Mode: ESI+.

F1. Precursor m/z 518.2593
518.259:66[precursor] 420.193:19 419.190:70[C18H28N4NaO6+ (C5H9NO lost)] 374.188:4 373.184:21[C17H26N4NaO4+ (C6H11NO3 lost)] 307.109:11 306.106:100[C12H17N3NaO5+] 229.101:4[C18H13+] 209.053:5[C7H10N2NaO4+] 177.112:4[C8H17O4+] 153.102:7[C8H13N2O+] 133.086:22[C6H13O3+] 120.081:5[C8H10N+] 102.055:10[C4H8NO2+] 89.060:43[C4H9O2+] 87.044:6[C4H7O2+] 86.096:24[C5H12N+] 84.081:5[C5H10N+] 84.044:9[C4H6NO+] 72.081:8[C4H10N+] 70.065:29[C4H8N+]
Call: Ion C23H37N5NaO7+, likely [M+Na]+ of C23H37N5O7; structure open. Estimated probability 0.74. Observed at 165 s.

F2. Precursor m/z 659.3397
268.165:5[C13H22N3O3+] 246.117:10 245.113:96[C10H17N2O5+] 217.133:28[C13H17N2O+] 171.113:5[C8H15N2O2+] 120.081:5[C8H10N+] 72.081:6[C4H10N+] 70.065:100[C4H8N+]
Call: Likely CC(NC(=O)C(N)C(C)C)C(=O)N1CCCC1C(=O)NC(Cc1ccccc1)C(=O)N1CCCC1C(=O)NC(CCC(=O)O)C(=O)O or a close isomer (C32H46N6O9, [M+H]+). Class: Carboxylic acids and derivatives. Estimated probability 0.74. Observed at 160 s.
Chance of each structure for C32H46N6O9 [M+H]+: 0.74 CC(NC(=O)C(N)C(C)C)C(=O)N1CCCC1C(=O)NC(Cc1ccccc1)C(=O)N1CCCC1C(=O)NC(CCC(=O)O)C(=O)O; 0.26 none of these

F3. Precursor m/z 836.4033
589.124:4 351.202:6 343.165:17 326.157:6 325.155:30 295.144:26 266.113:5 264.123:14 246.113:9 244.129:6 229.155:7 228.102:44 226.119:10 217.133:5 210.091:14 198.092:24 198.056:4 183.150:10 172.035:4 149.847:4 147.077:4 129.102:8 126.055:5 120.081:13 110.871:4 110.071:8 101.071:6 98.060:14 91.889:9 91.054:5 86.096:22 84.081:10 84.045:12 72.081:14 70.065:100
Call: Fragments with one fitting formula: 129.102 C6H13N2O+, 126.055 C6H8NO2+, 120.081 C8H10N+, 110.071 C5H8N3+, 101.071 C4H9N2O+, 98.060 C5H8NO+, 86.096 C5H12N+, 84.081 C5H10N+, 84.045 C4H6NO+, 72.081 C4H10N+, 70.065 C4H8N+. Commonly read as 86.096 (leucine or isoleucine immonium), 70.065 (proline immonium), though other structures fit. Observed at 164 s.

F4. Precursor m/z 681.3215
575.535:5 552.280:5[C27H39N5NaO6+ (C5H7NO3 lost)] 455.227:7 410.224:4 409.222:19 244.129:8[C10H18N3O4+] 237.841:4 229.155:6[C11H21N2O3+] 226.155:4[C11H20N3O2+] 217.119:7[C9H17N2O4+] 199.108:4[C9H15N2O3+] 187.108:5[C8H15N2O3+] 169.134:6[C9H17N2O+] 136.076:5[C8H10NO+] 129.103:14[C6H13N2O+] 120.081:10[C8H10N+] 117.019:6 110.071:19[C5H8N3+] 102.055:6[C4H8NO2+] 91.890:12 89.060:4 86.096:35[C5H12N+] 84.081:10[C5H10N+] 84.045:11[C4H6NO+] 72.081:19[C4H10N+] 71.069:6 70.065:100[C4H8N+]
Call: Tentatively CC(NC(=O)C(N)C(C)C)C(=O)N1CCCC1C(=O)NC(Cc1ccccc1)C(=O)N1CCCC1C(=O)NC(CCC(=O)O)C(=O)O or a related isomer (C32H46N6O9, [M+Na]+). Class: Carboxylic acids and derivatives. Another ion of the same compound would help confirm this. Estimated probability 0.69. Observed at 161 s.

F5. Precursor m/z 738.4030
395.193:9[C18H27N4O6+] 385.209:8[C17H29N4O6+] 377.182:34 367.198:7 359.170:19[C17H27O8+] 349.186:31 341.161:12 331.176:13 329.160:17[C16H25O7+] 301.165:14 281.124:8[C12H17N4O4+] 272.124:9[C11H18N3O5+] 264.098:40[C12H14N3O4+] 254.114:68[C11H16N3O4+] 251.150:25[C12H19N4O2+] 246.087:28[C12H12N3O3+] 237.106:9 236.103:86[C11H14N3O3+] 234.123:12[C12H16N3O2+] 229.154:12[C11H21N2O3+] 223.155:20 221.139:11 218.092:54[C11H12N3O2+] 216.077:42[C11H10N3O2+] 211.144:49[C11H19N2O2+] 188.082:51[C10H10N3O+] 183.149:80[C10H19N2O+] 178.134:8[C10H16N3+] 116.071:39[C5H10NO2+] 111.055:15[C5H7N2O+] 110.071:63[C5H8N3+] 95.060:10[C5H7N2+] 86.096:46[C5H12N+] 84.044:12[C4H6NO+] 72.081:13[C4H10N+] 70.065:100[C4H8N+]
Call: Ion C34H56N7O11+, likely [M+H]+ of C34H55N7O11; structure open. A better scan would help confirm this. Estimated probability 0.71. Observed at 159 s.

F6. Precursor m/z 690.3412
244.130:5 235.118:4 226.119:6[C10H16N3O3+] 217.136:6 215.139:4[C10H19N2O3+] 183.150:5[C10H19N2O+] 177.112:8[C8H17O4+] 173.081:7[C8H13O4+] 169.134:6[C9H17N2O+] 156.077:4[C6H10N3O2+] 155.070:9[C8H11O3+] 136.076:5[C8H10NO+] 133.086:47[C6H13O3+] 129.102:11[C6H13N2O+] 129.066:4[C5H9N2O2+] 129.055:8[C6H9O3+] 120.081:16[C8H10N+] 115.087:5[C5H11N2O+] 111.044:14[C6H7O2+] 110.071:11[C5H8N3+] 104.053:10 99.044:19[C5H7O2+] 95.049:6[C6H7O+] 89.060:87[C4H9O2+] 87.044:20[C4H7O2+] 86.096:44[C5H12N+] 84.081:10[C5H10N+] 84.044:14[C4H6NO+] 81.034:6[C5H5O+] 73.029:6[C3H5O2+] 72.081:20[C4H10N+] 71.069:4 70.065:100[C4H8N+] 69.034:5[C4H5O+] 56.050:7[C3H6N+] 55.055:4[C4H7+]
Call: Ion C30H49N7NaO10+, likely [M+Na]+ of C30H49N7O10; structure open. Another ion of the same compound would help confirm this. Estimated probability 0.83. Observed at 166 s.

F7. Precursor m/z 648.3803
230.113:78 226.118:6 213.087:10 203.103:6 177.113:5[C8H17O4+] 155.070:7[C8H11O3+] 136.076:7 133.086:22[C6H13O3+] 133.061:9 129.102:8 115.087:4 111.044:9[C6H7O2+] 99.044:9[C5H7O2+] 89.060:44[C4H9O2+] 87.044:11[C4H7O2+] 86.096:22 84.081:10 84.044:4 83.049:4[C5H7O+] 72.081:16 70.065:100
Call: Ion formula C28H58NO15+; adduct and structure open. A better scan would help confirm this. Estimated probability 0.94. Observed at 163 s.

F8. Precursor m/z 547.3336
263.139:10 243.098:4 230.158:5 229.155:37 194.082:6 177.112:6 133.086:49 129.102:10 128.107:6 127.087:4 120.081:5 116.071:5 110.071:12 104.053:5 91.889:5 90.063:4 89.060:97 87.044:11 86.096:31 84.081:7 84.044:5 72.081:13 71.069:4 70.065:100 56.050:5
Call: Tentative formulas, best first: C23H49F2N4O6S+, score 0.86; C25H47N4O9+, score 0.13. Assuming C23H49F2N4O6S+: peaks explained: 229.155 C11H21N2O3+, 129.102 C6H13N2O+, 128.107 C7H14NO+, 127.087 C6H11N2O+, 120.081 C8H10N+, 116.071 C5H10NO2+, 110.071 C5H8N3+, 104.053 C4H10NS+, 87.044 C4H7O2+, 86.096 C5H12N+, 84.081 C5H10N+, 84.044 C4H6NO+, 72.081 C4H10N+, 70.065 C4H8N+, 56.050 C3H6N+. Observed at 164 s.

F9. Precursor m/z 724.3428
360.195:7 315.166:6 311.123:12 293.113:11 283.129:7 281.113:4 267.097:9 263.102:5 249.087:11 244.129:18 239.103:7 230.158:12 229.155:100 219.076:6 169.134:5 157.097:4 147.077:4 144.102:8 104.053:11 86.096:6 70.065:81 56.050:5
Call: Fragments with one fitting formula: 169.134 C9H17N2O+, 144.102 C7H14NO2+, 86.096 C5H12N+, 70.065 C4H8N+, 56.050 C3H6N+. Commonly read as 70.065 (proline immonium), though other structures fit. Observed at 159 s.

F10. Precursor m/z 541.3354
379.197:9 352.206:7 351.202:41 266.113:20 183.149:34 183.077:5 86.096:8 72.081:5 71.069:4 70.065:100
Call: Fragments with one fitting formula: 86.096 C5H12N+, 72.081 C4H10N+, 70.065 C4H8N+. Commonly read as 70.065 (proline immonium), though other structures fit. Observed at 164 s.

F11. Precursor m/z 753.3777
472.240:7 355.161:12 229.155:5[C11H21N2O3+] 227.122:5 226.119:50[C10H16N3O3+] 198.124:6[C9H16N3O2+] 115.087:30[C5H11N2O+] 86.096:13[C5H12N+] 70.065:100[C4H8N+]
Call: Ion C33H53N8O12+, likely [M+H]+ of C33H52N8O12; structure open. Class: Polypeptides. Estimated probability 0.77. Observed at 167 s.
Chance of each structure for C33H52N8O12 [M+H]+: 0.06 CC(C)CC(NC(=O)CNC(=O)C1CCC(=O)N1)C(=O)N1CCCC1C(=O)NC(CCC(N)=O)C(=O)NC(CCC(=O)O)C(=O)NC(C(=O)O)C(C)C (in silico); 0.04 CCC(C)C(NC(=O)CNC(=O)C1CCC(=O)N1)C(=O)N1CCCC1C(=O)NC(CCC(N)=O)C(=O)NC(CCC(=O)O)C(=O)NC(C(=O)O)C(C)C (in silico); 0.90 none of these

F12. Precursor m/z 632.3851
316.130:5 270.124:5 244.128:7 243.134:6 229.154:13 226.118:7 215.139:10 197.129:11 188.071:5[C11H10NO2+] 177.112:7[C8H17O4+] 155.070:10[C8H11O3+] 147.076:5 133.086:49[C6H13O3+] 130.087:5 130.065:6 130.050:8 129.102:22 127.087:7 120.081:14 111.044:9[C6H7O2+] 110.071:8 102.055:14 99.044:33[C5H7O2+] 98.060:5 95.049:6[C6H7O+] 91.891:5 91.888:7 89.060:72[C4H9O2+] 87.044:37[C4H7O2+] 86.096:39 84.081:16 84.044:23 72.081:22 70.065:100 69.070:5[C5H9+] 69.034:11[C4H5O+]
Call: Best ion formula, uncertain: C28H58NO14+. This spectrum alone may not be enough to confirm it. Estimated probability 0.58. Observed at 163 s.

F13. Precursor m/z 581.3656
272.161:5[C12H22N3O4+] 230.113:8[C9H16N3O4+] 229.155:6[C11H21N2O3+] 215.139:23[C10H19N2O3+] 197.129:17[C10H17N2O2+] 183.150:5[C10H19N2O+] 169.134:32[C9H17N2O+] 155.081:8[C7H11N2O2+] 130.106:7 129.102:45[C6H13N2O+] 127.087:7[C6H11N2O+] 110.071:6[C5H8N3+] 86.096:16[C5H12N+] 84.081:25[C5H10N+] 84.045:5[C4H6NO+] 72.081:18[C4H10N+] 71.069:4 70.065:100[C4H8N+]
Call: Tentatively CC(C)CC(NC(=O)C(NC(=O)C1CCCN1)C(C)C)C(=O)NCC(=O)N1CCCC1C(=O)NC(C(=O)O)C(C)C or a related isomer (C28H48N6O7, [M+H]+). Class: Polypeptides. Estimated probability 0.51. Observed at 166 s.
Chance of each structure for C28H48N6O7 [M+H]+: 0.42 CC(C)CC(NC(=O)C(NC(=O)C1CCCN1)C(C)C)C(=O)NCC(=O)N1CCCC1C(=O)NC(C(=O)O)C(C)C; 0.58 none of these

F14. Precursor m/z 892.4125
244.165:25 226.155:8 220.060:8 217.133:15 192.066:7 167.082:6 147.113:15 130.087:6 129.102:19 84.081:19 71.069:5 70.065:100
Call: Fragments with one fitting formula: 167.082 C8H11N2O2+, 147.113 C6H15N2O2+, 130.087 C6H12NO2+, 129.102 C6H13N2O+, 84.081 C5H10N+, 70.065 C4H8N+. Commonly read as 84.081 (lysine or pipecolate immonium), 70.065 (proline immonium), though other structures fit. Observed at 160 s.

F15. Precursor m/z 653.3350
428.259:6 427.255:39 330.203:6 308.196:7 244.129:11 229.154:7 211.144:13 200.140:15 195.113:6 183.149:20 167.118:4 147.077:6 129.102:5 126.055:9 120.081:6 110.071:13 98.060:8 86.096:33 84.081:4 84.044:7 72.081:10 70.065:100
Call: Fragments with one fitting formula: 147.077 C5H11N2O3+, 129.102 C6H13N2O+, 126.055 C6H8NO2+, 120.081 C8H10N+, 110.071 C5H8N3+, 98.060 C5H8NO+, 86.096 C5H12N+, 84.044 C4H6NO+, 72.081 C4H10N+, 70.065 C4H8N+. Commonly read as 86.096 (leucine or isoleucine immonium), 70.065 (proline immonium), though other structures fit. Tentative formulas, best first: C26H49N6O13+, score 0.10. Observed at 166 s.

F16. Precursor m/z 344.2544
327.097:9 245.186:4[C12H25N2O3+ (C5H9NO lost)] 231.170:5[C11H23N2O3+ (C6H11NO lost)] 213.160:27[C11H21N2O2+ (C6H13NO2 lost)] 200.092:6[C9H14NO4+ (C8H20N2 lost)] 199.181:4[C11H23N2O+ (C6H11NO3 lost)] 186.169:8 185.165:68[C10H21N2O+ (C7H13NO3 lost)] 182.081:8[C9H12NO3+ (C8H22N2O lost)] 154.086:5[C8H12NO2+ (C9H22N2O2 lost)] 118.086:19[C5H12NO2+] 87.100:6 86.096:100[C5H12N+] 72.081:75[C4H10N+] 70.065:14[C4H8N+]
Call: Tentatively Val-Leu-Ile, CCC(C)C(NC(=O)C(CC(C)C)NC(=O)C(N)C(C)C)C(=O)O or a related isomer (C17H33N3O4, [M+H]+). Class: Polypeptides. Estimated probability 0.51. Observed at 161 s.
Chance of each structure for C17H33N3O4 [M+H]+: 0.06 Val-Ile-Ile, CCC(C)C(NC(=O)C(NC(=O)C(N)C(C)C)C(C)CC)C(=O)O; 0.04 Val-Ile-Leu, CCC(C)C(NC(=O)C(N)C(C)C)C(=O)NC(CC(C)C)C(=O)O; 0.03 Val-Leu-Ile, CCC(C)C(NC(=O)C(CC(C)C)NC(=O)C(N)C(C)C)C(=O)O; 0.87 none of these

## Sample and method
Source: Lactobacillus acidophilus
MS platform: Q Exactive
Preparation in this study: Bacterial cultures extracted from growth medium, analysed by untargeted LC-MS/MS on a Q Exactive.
Material: bacterial culture
Strain: G000011985 | Lactobacillus acidophilus ATCC 832
Treatment: no bile acids (control)
Time: 72 h
Project: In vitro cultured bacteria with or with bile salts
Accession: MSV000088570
